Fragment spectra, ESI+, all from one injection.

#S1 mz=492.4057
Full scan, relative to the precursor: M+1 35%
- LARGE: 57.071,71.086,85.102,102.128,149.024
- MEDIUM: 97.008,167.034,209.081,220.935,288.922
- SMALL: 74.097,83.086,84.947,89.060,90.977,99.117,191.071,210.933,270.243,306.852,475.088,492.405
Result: Tentative composition C30H54NO4+. Likely class: Benzene and substituted derivatives. Confidence 0.72. It comes off at 7.2 min. Collision energy 27.5.
Fragment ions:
492.405 C30H54NO4+ precursor
270.243 C16H32NO2+
209.081 C11H13O4+
191.071 C11H11O3+
167.034 C8H7O4+
149.024 C8H5O3+
99.117 C7H15+
85.102 C6H13+
83.086 C6H11+
71.086 C5H11+
57.071 C4H9+

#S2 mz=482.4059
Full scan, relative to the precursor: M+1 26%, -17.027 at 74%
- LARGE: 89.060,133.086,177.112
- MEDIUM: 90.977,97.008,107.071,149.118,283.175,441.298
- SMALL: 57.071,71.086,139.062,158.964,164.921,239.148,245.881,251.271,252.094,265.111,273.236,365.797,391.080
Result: C25H56NO7+; most likely C25H52O7 as [M+NH4]+. No structure assigned. Likely class: Organooxygen compounds. Confidence 0.87. It comes off at 7.2 min. Collision energy 27.5.
Fragment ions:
283.175 C12H27O7+
149.118 C7H17O3+
107.071 C4H11O3+
71.086 C5H11+
57.071 C4H9+
Possible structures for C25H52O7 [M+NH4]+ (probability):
CCCCCCCCCCCCCOCCOCCOCCOCCOCCOCCO 27%
CCCCCCCCCCCC(C)OCCOCCOCCOCCOCCOCCO (in silico) 8%
not listed 65%

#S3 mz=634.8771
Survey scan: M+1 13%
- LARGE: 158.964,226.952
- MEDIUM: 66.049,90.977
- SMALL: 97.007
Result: Likely inorganic or metal-containing ion. Confidence 0.80. It comes off at 7.2 min. Collision energy 27.5.

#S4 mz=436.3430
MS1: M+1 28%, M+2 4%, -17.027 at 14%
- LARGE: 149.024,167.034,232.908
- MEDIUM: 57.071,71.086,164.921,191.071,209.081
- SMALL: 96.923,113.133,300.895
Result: Tentatively Diisononyl phthalate, CC(C)CCCCCCOC(=O)c1ccccc1C(=O)OCCCCCCC(C)C or a related isomer (C26H42O4, [M+NH4]+). Likely class: Benzene and substituted derivatives. Confidence 0.68. It comes off at 7.2 min. Collision energy 27.5.
Fragment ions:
209.081 C11H13O4+
191.071 C11H11O3+
167.034 C8H7O4+
149.024 C8H5O3+
113.133 C8H17+
71.086 C5H11+
57.071 C4H9+
Possible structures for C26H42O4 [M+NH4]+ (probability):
Diisononyl phthalate, CC(C)CCCCCCOC(=O)c1ccccc1C(=O)OCCCCCCC(C)C 27%
3-O-pentadecyl 1-O-propyl benzene-1,3-dicarboxylate, CCCCCCCCCCCCCCCOC(=O)c1cccc(C(=O)OCCC)c1 3%
Dinonyl phthalate, CCCCCCCCCOC(=O)c1ccccc1C(=O)OCCCCCCCCC 3%
Octyl decyl phthalate, CCCCCCCCCCOC(=O)c1ccccc1C(=O)OCCCCCCCC 3%
not listed 64%

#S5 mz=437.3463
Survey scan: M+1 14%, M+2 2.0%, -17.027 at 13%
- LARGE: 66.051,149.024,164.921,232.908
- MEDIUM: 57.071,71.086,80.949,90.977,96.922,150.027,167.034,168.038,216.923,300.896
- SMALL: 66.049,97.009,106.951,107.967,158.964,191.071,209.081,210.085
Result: Composition C26H46NO4+; not identified further. The selected precursor is its M+1 isotope peak. It comes off at 7.2 min. Collision energy 27.5.

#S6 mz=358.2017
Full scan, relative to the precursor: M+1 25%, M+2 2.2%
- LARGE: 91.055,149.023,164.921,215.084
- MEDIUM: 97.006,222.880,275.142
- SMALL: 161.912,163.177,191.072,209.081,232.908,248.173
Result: Tentative composition C21H28NO4+. The call may need more than this one scan. It comes off at 7.2 min. Collision energy 27.5.

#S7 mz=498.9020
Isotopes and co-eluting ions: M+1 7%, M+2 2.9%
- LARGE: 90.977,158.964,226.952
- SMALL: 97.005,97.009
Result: Probably not a sample metabolite as such: salt cluster ion, C7H3O10F6Na6+. Confidence 0.96. It comes off at 7.2 min. Collision energy 27.5.

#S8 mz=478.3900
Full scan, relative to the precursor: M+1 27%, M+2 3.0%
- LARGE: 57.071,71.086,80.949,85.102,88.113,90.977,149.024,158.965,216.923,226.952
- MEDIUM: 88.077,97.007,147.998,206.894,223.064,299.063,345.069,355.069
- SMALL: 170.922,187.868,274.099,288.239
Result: Tentative composition C29H52NO4+. This scan alone may not settle the call. Much of the strong signal is not assigned to this ion. It comes off at 7.2 min. Collision energy 27.5.

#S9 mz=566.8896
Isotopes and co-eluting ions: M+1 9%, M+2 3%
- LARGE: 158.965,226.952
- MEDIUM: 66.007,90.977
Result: Likely inorganic or metal-containing ion. Confidence 0.80. It comes off at 7.2 min. Collision energy 27.5.

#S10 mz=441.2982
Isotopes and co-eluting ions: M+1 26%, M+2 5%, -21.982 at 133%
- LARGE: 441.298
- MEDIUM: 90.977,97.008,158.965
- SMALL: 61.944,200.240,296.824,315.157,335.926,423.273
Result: Composition C26H42NaO4+; not identified further. It comes off at 7.2 min. Collision energy 27.5.

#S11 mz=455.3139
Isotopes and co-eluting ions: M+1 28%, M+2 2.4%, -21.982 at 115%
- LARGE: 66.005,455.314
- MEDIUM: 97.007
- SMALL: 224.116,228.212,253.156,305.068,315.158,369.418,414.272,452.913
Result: Composition C27H44NaO4+; not identified further. This scan alone may not settle the call. It comes off at 7.2 min. Collision energy 27.5.

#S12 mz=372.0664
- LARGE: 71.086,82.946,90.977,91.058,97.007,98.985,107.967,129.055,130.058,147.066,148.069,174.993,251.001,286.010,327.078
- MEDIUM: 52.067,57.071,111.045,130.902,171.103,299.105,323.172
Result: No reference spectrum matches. No confident formula. Fragments with one fitting formula: 171.103 C9H15O3+, 147.066 C6H11O4+, 129.055 C6H9O3+, 111.045 C6H7O2+. The spectrum may be mixed. It comes off at 7.2 min. Collision energy 27.5.

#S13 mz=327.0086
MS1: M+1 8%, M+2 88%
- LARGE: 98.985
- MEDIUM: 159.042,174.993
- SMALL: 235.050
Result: Tentative composition C9H19Cl3O4P+. It comes off at 7.3 min. Collision energy 27.5.

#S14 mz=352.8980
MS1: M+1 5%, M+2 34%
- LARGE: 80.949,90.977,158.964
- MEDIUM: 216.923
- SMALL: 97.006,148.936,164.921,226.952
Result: Likely inorganic or metal-containing ion. Confidence 0.80. It comes off at 7.3 min. Collision energy 27.5.

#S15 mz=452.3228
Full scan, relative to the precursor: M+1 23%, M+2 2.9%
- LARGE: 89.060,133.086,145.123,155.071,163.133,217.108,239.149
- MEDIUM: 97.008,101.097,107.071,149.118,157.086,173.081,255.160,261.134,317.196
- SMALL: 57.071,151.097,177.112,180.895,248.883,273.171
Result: [M+NH4]+ of C22H42O8, probably Bis[2-(2-butoxyethoxy)ethyl] hexandioate, CCCCOCCOCCOC(=O)CCCCC(=O)OCCOCCOCCCC. Confidence 0.72. It comes off at 7.3 min. Collision energy 27.5.
Fragment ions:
239.149 C10H23O6+
217.108 C10H17O5+
177.112 C8H17O4+
173.081 C8H13O4+
163.133 C8H19O3+ (piece *OCCOCCOCCCC)
157.086 C8H13O3+
155.071 C8H11O3+
151.097 C6H15O4+
149.118 C7H17O3+
145.123 C8H17O2+ (piece *CCOCCOCCCC)
133.086 C6H13O3+
107.071 C4H11O3+
101.097 C6H13O+ (piece *CCOCCCC)
89.060 C4H9O2+
57.071 C4H9+ (piece *CCCC)
Possible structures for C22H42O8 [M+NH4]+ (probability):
Bis[2-(2-butoxyethoxy)ethyl] hexandioate, CCCCOCCOCCOC(=O)CCCCC(=O)OCCOCCOCCCC 72%
not listed 28%

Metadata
Organism: Homo sapiens
Acquired on: Thermo Q Exactive Orbitrap
Sample metadata: strain: TERT-hWA; treatment: adipogenic differentiation cocktail; extract: ACN phase; method: ACN phase; reversed phase C18; positive mode; material: Adipocyte spheroids; time: day 19
Dataset: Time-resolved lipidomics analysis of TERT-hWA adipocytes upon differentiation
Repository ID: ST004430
